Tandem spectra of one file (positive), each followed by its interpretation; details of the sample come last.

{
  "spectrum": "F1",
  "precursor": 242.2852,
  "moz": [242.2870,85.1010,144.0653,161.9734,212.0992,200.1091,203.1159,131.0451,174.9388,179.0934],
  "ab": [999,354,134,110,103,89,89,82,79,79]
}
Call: Fragments with one fitting formula: 85.1010 C6H13+. Formula: undetermined. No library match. Elutes at 872 s.

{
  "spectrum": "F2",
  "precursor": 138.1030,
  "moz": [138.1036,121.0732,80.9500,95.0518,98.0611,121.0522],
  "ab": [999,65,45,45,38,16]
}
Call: Ion formula probably C7H12N3+. Elutes at 873 s.

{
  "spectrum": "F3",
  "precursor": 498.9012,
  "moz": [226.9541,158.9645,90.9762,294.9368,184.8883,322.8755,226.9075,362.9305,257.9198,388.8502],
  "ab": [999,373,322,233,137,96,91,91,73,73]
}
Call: Reads as inorganic or metal-containing ion. A better scan would help confirm this. Elutes at 874 s.

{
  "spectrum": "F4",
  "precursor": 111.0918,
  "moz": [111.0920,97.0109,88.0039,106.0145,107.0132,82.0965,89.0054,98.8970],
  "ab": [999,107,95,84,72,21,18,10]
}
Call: Ion formula probably C6H11N2+. Elutes at 874 s.

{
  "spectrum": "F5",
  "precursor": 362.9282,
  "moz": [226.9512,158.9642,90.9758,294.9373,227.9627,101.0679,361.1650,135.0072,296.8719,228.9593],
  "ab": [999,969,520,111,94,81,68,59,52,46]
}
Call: Reads as inorganic or metal-containing ion. Elutes at 875 s.

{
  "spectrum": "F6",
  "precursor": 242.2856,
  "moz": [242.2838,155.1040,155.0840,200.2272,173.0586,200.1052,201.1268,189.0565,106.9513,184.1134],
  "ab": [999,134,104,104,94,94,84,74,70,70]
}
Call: Ion formula probably C16H36N+. A better scan would help confirm this. Elutes at 875 s.

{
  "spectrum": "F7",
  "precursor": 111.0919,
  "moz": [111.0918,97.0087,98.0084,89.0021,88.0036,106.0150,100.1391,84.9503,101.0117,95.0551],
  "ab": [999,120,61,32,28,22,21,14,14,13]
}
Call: Ion formula probably C6H11N2+. A better scan would help confirm this. Elutes at 875 s.

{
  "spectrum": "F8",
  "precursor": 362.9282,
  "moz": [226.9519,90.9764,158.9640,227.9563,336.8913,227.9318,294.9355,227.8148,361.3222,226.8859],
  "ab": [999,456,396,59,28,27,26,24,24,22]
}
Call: Reads as inorganic or metal-containing ion. Elutes at 876 s.

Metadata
Sample origin: Citrus sinensis
Acquired on: maXis 4G
Preparation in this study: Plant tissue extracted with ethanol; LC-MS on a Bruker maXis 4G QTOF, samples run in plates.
Genotype: rootstock: Sour Orange
Hlb disease rating: 1.5
Material: Budwood
Strain: Parson Brown
Health: Survivor
Dataset: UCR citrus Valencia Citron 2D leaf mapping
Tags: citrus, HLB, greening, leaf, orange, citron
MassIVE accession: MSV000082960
